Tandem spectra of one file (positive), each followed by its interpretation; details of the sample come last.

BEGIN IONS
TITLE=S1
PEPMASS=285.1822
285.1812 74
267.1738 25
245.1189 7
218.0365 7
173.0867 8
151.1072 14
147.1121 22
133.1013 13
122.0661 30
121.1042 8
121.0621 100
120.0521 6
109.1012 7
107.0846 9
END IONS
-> Tentative composition C17H26NaO2+. Estimated probability 0.60. tR 4.6 min.
Peak assignments: m/z 107.0846 C8H11+; m/z 109.1012 C8H13+; m/z 121.0621 C6H10NaO+; m/z 133.1013 C10H13+; m/z 285.1812 C17H26NaO2+ (precursor)

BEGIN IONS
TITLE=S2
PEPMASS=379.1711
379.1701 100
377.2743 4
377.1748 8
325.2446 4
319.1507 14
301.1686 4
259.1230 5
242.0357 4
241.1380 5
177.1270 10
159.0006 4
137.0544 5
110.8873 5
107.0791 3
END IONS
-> Tentative composition C18H28NaO7+. This scan alone may not settle the call. tR 4.6 min.

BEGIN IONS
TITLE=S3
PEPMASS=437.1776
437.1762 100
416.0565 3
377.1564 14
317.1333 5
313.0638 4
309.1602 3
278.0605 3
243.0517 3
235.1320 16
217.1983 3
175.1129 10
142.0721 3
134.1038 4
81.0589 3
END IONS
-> Tentative composition C20H30NaO9+. This scan alone may not settle the call. tR 4.4 min.

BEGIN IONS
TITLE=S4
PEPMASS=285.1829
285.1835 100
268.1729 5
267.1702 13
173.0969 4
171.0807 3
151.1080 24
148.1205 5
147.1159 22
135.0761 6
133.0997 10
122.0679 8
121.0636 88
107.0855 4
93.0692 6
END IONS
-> [M+H]+ of C19H24O2; best candidate, uncertain: Androsta-1,4-Dien-3,17-Dione, CC12C=CC(=O)C=C1CCC1C2CCC2(C)C(=O)CCC12. This scan alone may not settle the call. Estimated probability 0.52. tR 4.6 min.
Peak assignments: m/z 93.0692 C7H9+; m/z 107.0855 C8H11+; m/z 121.0636 C8H9O+; m/z 147.1159 C11H15+; m/z 285.1835 C19H25O2+ (precursor)
Possible structures (probability): 52% Androsta-1,4-Dien-3,17-Dione, CC12C=CC(=O)C=C1CCC1C2CCC2(C)C(=O)CCC12 as [M+H]+; 7% CC12C=CC(=O)C=C1CCC1C2CCC2(C)C(O)CCC12O as [M+H-H2O]+; 6% CC12CCC3C(CCC4=CC(=O)C=CC43C)C1CC(=O)C2 as [M+H]+; 4% CC12C=CC(=O)C=C1CCC1C2CCC2(C)C(O)=CCC12 as [M+H]+; 31% none of these

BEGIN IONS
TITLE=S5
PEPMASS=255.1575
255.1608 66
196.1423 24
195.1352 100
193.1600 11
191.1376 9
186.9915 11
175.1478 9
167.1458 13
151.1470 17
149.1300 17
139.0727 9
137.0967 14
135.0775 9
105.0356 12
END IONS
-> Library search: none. Formula: undetermined. Precursor loses C2H4O2 to 195.1352. Fragments with one fitting formula: 151.1470 C11H19+. tR 4.6 min.

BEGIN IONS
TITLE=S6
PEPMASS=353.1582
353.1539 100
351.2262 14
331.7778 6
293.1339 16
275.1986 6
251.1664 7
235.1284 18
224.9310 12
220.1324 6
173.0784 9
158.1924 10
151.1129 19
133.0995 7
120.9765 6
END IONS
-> Ion formula C16H26NaO7+; adduct and structure open. This scan alone may not settle the call. tR 4.4 min.

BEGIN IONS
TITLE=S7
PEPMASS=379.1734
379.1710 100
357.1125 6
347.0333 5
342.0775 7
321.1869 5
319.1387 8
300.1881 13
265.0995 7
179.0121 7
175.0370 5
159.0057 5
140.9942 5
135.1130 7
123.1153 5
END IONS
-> Tentative composition C18H28NaO7+. This scan alone may not settle the call. tR 4.7 min.

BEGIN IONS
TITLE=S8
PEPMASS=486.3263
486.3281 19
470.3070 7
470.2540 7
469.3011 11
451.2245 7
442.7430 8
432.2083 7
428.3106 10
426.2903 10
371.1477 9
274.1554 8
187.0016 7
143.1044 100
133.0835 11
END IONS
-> Ion formula C22H48NO10+; adduct and structure open. This scan alone may not settle the call. Much of the strong signal is not assigned to this ion. tR 4.4 min.

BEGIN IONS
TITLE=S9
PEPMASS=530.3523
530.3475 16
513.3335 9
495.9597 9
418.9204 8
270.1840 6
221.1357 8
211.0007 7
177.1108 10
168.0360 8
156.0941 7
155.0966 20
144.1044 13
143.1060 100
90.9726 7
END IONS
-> [M+NH4]+ of C24H48O11; best candidate, uncertain: CCCCCC(=O)OCCOCCOCCOCCOCCOCCOCCOCCOCCO. This scan alone may not settle the call. Estimated probability 0.67. tR 4.4 min.
Peak assignments: m/z 143.1060 C8H15O2+; m/z 177.1108 C8H17O4+; m/z 270.1840 C18H24NO+; m/z 530.3475 C24H52NO11+ (precursor)
Possible structures for C24H48O11 [M+NH4]+ (probability): 67% CCCCCC(=O)OCCOCCOCCOCCOCCOCCOCCOCCOCCO; 33% none of these

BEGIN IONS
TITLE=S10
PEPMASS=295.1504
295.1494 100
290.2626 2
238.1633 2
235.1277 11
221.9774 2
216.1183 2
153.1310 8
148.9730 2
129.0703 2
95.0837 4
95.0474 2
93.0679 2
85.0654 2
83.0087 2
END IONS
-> Ion formula C14H24NaO5+; adduct and structure open. This scan alone may not settle the call. tR 4.5 min.

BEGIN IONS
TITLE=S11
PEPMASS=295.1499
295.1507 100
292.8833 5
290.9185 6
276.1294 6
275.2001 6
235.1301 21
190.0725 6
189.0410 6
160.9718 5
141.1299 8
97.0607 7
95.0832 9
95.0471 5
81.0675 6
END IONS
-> Tentative composition C14H24NaO5+. This scan alone may not settle the call. tR 4.6 min.

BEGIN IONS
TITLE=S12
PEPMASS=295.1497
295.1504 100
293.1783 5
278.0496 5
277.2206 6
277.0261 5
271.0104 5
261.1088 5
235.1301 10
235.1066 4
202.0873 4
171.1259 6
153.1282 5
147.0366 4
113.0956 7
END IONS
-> Tentative composition C14H24NaO5+. This scan alone may not settle the call. tR 4.5 min.

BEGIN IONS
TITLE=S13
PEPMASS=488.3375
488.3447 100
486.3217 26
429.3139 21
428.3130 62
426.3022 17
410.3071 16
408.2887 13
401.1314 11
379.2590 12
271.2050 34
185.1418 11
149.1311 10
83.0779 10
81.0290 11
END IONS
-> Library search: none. Formula: undetermined. tR 4.6 min.

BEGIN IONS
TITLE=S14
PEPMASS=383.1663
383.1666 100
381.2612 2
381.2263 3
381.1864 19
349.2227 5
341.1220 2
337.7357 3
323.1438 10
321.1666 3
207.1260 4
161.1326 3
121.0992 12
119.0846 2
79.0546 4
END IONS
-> Tentative composition C17H28NaO8+. This scan alone may not settle the call. tR 4.7 min.

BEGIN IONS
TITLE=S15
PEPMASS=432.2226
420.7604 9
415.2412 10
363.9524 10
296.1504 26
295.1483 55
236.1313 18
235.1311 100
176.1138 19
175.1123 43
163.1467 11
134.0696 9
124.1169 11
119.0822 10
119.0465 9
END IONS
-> Tentative composition C20H34NO9+. This scan alone may not settle the call. Estimated probability 0.84. tR 4.4 min.
Peak assignments: m/z 175.1123 C12H15O+; m/z 235.1311 C14H19O3+

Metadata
Species: Homo sapiens
Instrument: maXis impact HD
Preparation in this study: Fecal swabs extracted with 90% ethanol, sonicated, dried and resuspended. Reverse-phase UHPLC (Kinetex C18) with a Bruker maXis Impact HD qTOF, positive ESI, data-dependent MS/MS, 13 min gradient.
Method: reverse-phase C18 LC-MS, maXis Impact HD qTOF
Material: stool (fecal swab)
Extract: 90% ethanol-water
Data set: American Gut Phase 1 - Metabolomics
